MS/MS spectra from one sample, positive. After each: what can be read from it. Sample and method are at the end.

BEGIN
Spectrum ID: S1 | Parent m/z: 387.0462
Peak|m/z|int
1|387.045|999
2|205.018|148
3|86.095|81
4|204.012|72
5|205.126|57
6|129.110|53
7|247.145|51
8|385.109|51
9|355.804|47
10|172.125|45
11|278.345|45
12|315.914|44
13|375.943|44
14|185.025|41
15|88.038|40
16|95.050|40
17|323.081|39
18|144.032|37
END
Ion formula probably C16H16N2NaO4S2+. Another ion of the same compound would help confirm this. RT 3.0 min.

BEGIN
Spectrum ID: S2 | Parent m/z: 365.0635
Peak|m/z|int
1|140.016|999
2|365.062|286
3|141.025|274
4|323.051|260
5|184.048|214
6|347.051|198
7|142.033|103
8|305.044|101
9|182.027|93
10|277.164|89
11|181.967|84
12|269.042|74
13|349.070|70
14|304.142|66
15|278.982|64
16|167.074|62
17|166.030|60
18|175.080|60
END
[M+H]+ of C16H16N2O4S2, probably CC(=O)Nc1ccc(O)c(SSc2cc(NC(C)=O)ccc2O)c1. (p = 0.70). RT 3.0 min.
Peaks:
  140.016 C6H6NOS+
  141.025 C6H7NOS+•
  142.033 C6H8NOS+
  182.027 C8H8NO2S+
  184.048 C7H8N2O4+•
  269.042 C11H13N2O2S2+ loss of C5H4O2
  323.051 C14H15N2O3S2+ loss of C2H2O
  347.051 C16H15N2O3S2+ loss of H2O
  365.062 C16H17N2O4S2+ (precursor)
Ranked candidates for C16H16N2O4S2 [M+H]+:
  0.70 CC(=O)Nc1ccc(O)c(SSc2cc(NC(C)=O)ccc2O)c1
  0.30 other

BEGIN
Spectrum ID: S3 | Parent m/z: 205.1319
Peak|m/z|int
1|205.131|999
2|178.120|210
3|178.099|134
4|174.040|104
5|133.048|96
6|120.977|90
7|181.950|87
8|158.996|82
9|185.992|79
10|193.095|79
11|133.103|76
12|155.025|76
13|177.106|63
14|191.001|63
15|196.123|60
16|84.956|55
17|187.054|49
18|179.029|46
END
Composition C10H18N2NaO+; not identified further. This scan alone may not settle the call. RT 3.0 min.

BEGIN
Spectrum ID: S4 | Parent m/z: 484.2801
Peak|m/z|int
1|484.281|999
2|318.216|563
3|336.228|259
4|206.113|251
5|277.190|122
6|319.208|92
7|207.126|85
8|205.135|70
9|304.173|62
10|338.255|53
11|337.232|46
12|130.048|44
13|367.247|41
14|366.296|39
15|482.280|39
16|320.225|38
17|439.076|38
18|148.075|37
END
Ion formula probably C27H38N3O5+. This scan alone may not settle the call. (p = 0.73). RT 3.1 min.
Peaks:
  206.113 C7H16N3O4+
  207.126 C12H17NO2+•
  277.190 C16H25N2O2+
  319.208 C23H27O+
  336.228 C18H30N3O3+
  367.247 C21H35O5+
  484.281 C27H38N3O5+ (precursor)
Ranked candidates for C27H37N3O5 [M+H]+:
  0.30 CC(=O)NCCCCN(CCCNC(=O)CCc1ccc(O)cc1)C(=O)CCc1ccc(O)cc1
  0.70 other

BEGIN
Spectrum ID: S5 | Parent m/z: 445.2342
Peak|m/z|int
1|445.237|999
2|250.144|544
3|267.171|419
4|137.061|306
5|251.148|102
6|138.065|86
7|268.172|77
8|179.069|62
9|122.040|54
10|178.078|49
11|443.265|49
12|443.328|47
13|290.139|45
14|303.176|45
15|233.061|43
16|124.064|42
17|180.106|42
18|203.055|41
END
Likely formula C24H32N2O6 ([M+H]+, ion C24H33N2O6+). (p = 0.80). RT 3.1 min.
Peaks:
  137.061 C8H9O2+
  203.055 C8H11O6+
  233.061 C16H9O2+
  250.144 C14H20NO3+
  267.171 C14H23N2O3+
  290.139 C16H20NO4+
  303.176 C22H23O+
  445.237 C24H33N2O6+ (precursor)
Ranked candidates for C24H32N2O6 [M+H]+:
  0.39 JBIR-94, COc1cc(CCC(=O)NCCCCNC(=O)CCc2ccc(O)c(OC)c2)ccc1O
  0.61 other

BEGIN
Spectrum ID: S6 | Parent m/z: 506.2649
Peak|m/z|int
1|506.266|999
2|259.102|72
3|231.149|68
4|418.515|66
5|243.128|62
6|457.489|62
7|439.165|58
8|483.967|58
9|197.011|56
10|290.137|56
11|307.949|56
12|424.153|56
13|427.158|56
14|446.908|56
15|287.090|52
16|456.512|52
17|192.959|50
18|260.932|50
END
Ion formula probably C27H37N3NaO5+. Another ion of the same compound would help confirm this. RT 3.1 min.

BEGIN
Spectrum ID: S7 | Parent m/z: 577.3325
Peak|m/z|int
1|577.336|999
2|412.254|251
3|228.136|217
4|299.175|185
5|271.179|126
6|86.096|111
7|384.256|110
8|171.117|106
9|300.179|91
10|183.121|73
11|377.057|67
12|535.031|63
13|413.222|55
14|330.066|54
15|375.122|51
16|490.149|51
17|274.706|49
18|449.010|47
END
Ion formula probably C28H45N6O7+. This scan alone may not settle the call. (p = 0.56). RT 3.1 min.
Peaks:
  86.096 C5H12N+
  171.117 C13H15+
  228.136 C10H18N3O3+
  299.175 C18H23N2O2+
  412.254 C19H34N5O5+
  577.336 C28H45N6O7+ (precursor)
Ranked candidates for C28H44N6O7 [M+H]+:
  0.05 CCC(C)C(NC(=O)C(N)CCC(N)=O)C(=O)NCC(=O)NC(CC(C)C)C(=O)NC(Cc1ccccc1)C(=O)O
  0.03 CCC(C)C(N)C(=O)NC(C)C(=O)NC(CC(N)=O)C(=O)NC(CC(C)C)C(=O)NC(Cc1ccccc1)C(=O)O (in silico)
  0.03 CCC(C)C(NC(=O)C(C)NC(=O)C(CC(C)C)NC(=O)C(N)CC(N)=O)C(=O)NC(Cc1ccccc1)C(=O)O (in silico)
  0.89 other

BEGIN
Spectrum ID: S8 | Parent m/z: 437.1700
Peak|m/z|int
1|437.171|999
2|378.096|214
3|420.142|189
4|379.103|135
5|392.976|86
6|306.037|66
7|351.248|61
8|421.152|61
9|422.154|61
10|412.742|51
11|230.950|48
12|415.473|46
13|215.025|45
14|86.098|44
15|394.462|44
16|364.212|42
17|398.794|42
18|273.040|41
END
Ion formula probably C24H25N2O6+. This scan alone may not settle the call. RT 3.2 min.

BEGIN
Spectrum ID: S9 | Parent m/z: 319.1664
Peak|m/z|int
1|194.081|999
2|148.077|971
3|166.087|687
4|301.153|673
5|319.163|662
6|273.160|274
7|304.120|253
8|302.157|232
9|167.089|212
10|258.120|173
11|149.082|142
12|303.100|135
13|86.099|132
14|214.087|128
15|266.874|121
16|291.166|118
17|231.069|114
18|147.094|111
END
Formula candidates: C17H23N2O4+ 0.77. The first would be C17H22N2O4 as [M+H]+. Under C17H23N2O4+: assigned ions: 273.160 C16H21N2O2+, 214.087 C13H12NO2+, 194.081 C10H12NO3+, 166.087 C9H12NO2+, 148.077 C9H10NO+. Precursor loses CH2O2 to 273.160. RT 3.2 min.

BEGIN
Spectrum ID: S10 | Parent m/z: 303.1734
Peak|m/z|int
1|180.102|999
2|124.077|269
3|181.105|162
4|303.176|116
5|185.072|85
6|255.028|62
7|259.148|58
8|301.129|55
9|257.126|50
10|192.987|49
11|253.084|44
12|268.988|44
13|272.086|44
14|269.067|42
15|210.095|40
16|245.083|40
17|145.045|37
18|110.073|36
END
Likely formula C17H22N2O3 ([M+H]+, ion C17H23N2O3+). This scan alone may not settle the call. (p = 0.83). RT 3.3 min.
Peaks:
  124.077 C7H10NO+
  180.102 C10H14NO2+
  185.072 C11H9N2O+

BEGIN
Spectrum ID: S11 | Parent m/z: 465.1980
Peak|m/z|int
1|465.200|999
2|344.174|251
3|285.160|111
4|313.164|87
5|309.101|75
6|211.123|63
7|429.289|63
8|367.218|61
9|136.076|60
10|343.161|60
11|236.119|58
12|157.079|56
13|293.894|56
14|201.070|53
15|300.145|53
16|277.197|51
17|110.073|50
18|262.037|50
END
Precursor loses H3PO4 to 367.218. Small ions: 136.076 C8H10NO+. RT 3.3 min.

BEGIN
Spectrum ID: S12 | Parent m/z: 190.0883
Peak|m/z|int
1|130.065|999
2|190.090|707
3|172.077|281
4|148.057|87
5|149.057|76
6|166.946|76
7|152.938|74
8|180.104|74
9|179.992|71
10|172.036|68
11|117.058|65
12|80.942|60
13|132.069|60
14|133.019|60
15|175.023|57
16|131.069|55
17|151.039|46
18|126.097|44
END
Precursor loses H2O to 172.077. Small ions: 130.065 C9H8N+. RT 3.4 min.

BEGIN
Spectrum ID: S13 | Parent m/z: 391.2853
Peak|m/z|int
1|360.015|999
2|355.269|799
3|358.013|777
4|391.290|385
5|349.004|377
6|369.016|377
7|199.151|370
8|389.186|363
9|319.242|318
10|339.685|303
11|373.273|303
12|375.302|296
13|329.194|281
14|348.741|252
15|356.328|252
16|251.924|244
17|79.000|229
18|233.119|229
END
Ion formula probably C24H39O4+. Some main peaks are unassigned, so the spectrum may be mixed. RT 3.4 min.

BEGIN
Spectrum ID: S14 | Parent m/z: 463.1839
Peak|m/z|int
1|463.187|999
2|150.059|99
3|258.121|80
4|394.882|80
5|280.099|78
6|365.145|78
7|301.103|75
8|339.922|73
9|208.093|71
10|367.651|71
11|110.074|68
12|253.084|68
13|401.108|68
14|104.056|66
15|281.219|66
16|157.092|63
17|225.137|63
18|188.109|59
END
Ion formula probably C24H28N2NaO6+. This scan alone may not settle the call. RT 3.5 min.

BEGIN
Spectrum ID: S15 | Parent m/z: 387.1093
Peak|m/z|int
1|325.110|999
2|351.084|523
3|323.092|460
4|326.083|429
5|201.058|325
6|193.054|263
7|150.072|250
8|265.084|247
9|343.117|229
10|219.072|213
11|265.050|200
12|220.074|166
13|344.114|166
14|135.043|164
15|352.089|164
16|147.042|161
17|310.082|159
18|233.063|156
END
Composition C20H19O8+; not identified further. This scan alone may not settle the call. RT 3.5 min.

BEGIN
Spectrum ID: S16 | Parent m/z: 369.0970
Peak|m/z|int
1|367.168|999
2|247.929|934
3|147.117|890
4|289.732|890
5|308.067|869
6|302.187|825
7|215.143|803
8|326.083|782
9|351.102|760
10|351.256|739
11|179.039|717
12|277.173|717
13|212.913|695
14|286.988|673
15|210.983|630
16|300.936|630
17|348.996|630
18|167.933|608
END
Ion formula probably C20H17O7+. This scan alone may not settle the call. Some main peaks are unassigned, so the spectrum may be mixed. RT 3.5 min.

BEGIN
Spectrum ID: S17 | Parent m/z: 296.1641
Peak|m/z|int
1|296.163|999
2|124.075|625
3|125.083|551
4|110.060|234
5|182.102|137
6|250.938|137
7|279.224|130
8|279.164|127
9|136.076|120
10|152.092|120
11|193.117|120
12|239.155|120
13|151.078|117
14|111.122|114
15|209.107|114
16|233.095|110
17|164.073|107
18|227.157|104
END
Ion formula probably C19H22NO2+. This scan alone may not settle the call. RT 3.6 min.

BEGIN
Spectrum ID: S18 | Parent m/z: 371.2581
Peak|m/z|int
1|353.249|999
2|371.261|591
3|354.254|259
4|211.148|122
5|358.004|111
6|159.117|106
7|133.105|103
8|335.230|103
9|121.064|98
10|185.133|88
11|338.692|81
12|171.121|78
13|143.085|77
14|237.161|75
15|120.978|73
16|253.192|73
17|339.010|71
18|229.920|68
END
Ion formula probably C24H35O3+. (p = 0.84). RT 3.6 min.
Peaks:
  143.085 C11H11+
  159.117 C12H15+
  185.133 C14H17+
  211.148 C16H19+
  353.249 C24H33O2+ loss of H2O
  371.261 C24H35O3+ (precursor)

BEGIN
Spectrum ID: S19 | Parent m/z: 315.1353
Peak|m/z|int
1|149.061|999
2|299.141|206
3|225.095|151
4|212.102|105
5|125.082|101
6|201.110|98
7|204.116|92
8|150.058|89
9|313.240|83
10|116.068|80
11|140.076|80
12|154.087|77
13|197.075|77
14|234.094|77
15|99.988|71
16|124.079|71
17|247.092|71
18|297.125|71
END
Ion formula probably C17H19N2O4+. Some main peaks are unassigned, so the spectrum may be mixed. RT 3.7 min.

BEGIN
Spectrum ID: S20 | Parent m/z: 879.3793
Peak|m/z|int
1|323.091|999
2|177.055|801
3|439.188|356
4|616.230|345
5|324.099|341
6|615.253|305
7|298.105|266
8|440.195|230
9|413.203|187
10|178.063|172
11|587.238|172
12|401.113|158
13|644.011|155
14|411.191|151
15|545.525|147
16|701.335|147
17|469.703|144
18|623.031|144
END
Ion formula probably C48H55N4O12+. This scan alone may not settle the call. (p = 0.71). RT 3.8 min.
Peaks:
  177.055 C10H9O3+
  178.063 C10H10O3+•
  298.105 C12H16N3O6+
  323.091 C19H15O5+
  324.099 C17H14N3O4+
  411.191 C23H27N2O5+
  439.188 C24H27N2O6+
  440.195 C27H26N3O3+

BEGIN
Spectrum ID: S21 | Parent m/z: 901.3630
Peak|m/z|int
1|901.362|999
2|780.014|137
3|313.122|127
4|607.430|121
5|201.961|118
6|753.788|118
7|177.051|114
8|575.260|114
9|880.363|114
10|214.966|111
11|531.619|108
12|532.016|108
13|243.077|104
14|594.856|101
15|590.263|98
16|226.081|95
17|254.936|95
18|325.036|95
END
Ion formula probably C48H54N4NaO12+. Another ion of the same compound would help confirm this. (p = 0.71). RT 3.8 min.
Peaks:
  177.051 C5H9N2O5+
  201.961 C3HNNaO8+
  226.081 C7H13N3NaO4+
  901.362 C48H54N4NaO12+ (precursor)

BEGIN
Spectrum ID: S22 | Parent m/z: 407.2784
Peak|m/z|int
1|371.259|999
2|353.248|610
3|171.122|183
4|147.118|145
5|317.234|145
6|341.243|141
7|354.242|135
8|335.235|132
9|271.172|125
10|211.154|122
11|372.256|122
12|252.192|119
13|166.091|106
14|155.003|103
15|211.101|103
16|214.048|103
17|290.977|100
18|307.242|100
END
Composition C24H39O5+; not identified further. This scan alone may not settle the call. (p = 0.96). RT 3.9 min.
Peaks:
  307.242 C23H31+
  317.234 C17H33O5+ loss of C7H6
  353.248 C24H33O2+ loss of 3 H2O
  354.242 C20H34O5+•
  371.259 C24H35O3+ loss of 2 H2O
Ranked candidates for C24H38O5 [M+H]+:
  0.06 7-Ketodeoxycholic acid, CC(CCC(=O)O)C1CCC2C3C(=O)CC4CC(O)CCC4(C)C3CC(O)C12C
  0.05 3-alpha-7-beta-12-keto, CC(CCC(=O)O)C1CCC2C3C(O)CC4CC(O)CCC4(C)C3CC(=O)C12C
  0.04 3beta,7alpha,12alpha-Trihydroxychol-5-en-24-oic Acid, CC(CCC(=O)O)C1CCC2C3C(O)C=C4CC(O)CCC4(C)C3CC(O)C12C
  0.85 other

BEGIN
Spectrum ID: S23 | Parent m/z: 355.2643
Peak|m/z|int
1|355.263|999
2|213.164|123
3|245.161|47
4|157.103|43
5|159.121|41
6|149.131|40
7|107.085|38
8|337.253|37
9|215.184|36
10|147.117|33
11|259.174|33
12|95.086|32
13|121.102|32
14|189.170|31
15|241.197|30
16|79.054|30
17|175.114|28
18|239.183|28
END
Composition C24H35O2+; not identified further. May be an in-source fragment. RT 3.9 min.

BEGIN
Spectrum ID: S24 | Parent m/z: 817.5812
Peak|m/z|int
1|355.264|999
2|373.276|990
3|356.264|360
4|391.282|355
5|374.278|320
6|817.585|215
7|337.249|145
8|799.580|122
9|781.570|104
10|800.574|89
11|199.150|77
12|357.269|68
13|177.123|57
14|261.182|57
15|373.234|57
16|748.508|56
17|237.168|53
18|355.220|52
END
Ion formula probably C48H81O10+. (p = 0.72). RT 3.9 min.
Peaks:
  355.264 C24H35O2+
  373.276 C24H37O3+
  817.585 C48H81O10+ (precursor)

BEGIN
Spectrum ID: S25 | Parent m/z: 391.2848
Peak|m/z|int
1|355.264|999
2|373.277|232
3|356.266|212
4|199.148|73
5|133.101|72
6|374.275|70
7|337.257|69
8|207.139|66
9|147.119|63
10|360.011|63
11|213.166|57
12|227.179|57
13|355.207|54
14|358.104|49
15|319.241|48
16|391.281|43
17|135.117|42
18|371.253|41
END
Composition C24H39O4+; not identified further. This scan alone may not settle the call. (p = 0.98). RT 4.0 min.
Peaks:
  133.101 C10H13+
  135.117 C10H15+
  199.148 C15H19+
  207.139 C13H19O2+
  227.179 C17H23+
  319.241 C24H31+ loss of H8O4
  355.264 C24H35O2+ loss of 2 H2O
  391.281 C24H39O4+ (precursor)

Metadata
Organism: Homo sapiens
Instrument: impact
This injection: clinical group: healthy; extract: ethanol-water (9:1); material: feces; time: day 6; method: C18 reverse phase, ESI positive, Maxis Impact HD
Data set: Malawi Legume Study
Keywords: Stool, metabolomics
